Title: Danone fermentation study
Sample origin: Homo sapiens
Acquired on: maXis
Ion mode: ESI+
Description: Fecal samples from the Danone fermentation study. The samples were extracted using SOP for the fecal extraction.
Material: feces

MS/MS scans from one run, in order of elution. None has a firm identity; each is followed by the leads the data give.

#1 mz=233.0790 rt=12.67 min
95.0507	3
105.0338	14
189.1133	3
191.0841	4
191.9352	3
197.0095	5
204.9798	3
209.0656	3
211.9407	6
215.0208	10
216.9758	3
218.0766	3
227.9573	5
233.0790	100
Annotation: Ion formula probably C11H14NaO4+. This scan alone may not settle the call.

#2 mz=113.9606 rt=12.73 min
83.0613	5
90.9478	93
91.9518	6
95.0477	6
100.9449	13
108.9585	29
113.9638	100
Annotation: Reads as inorganic or metal-containing ion. This scan alone may not settle the call.

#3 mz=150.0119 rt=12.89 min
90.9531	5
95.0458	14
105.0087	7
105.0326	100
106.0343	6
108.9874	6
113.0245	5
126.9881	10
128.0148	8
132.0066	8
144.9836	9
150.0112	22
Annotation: Formula candidates: C6H4N3S+ (score 0.10, explains 27%). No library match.
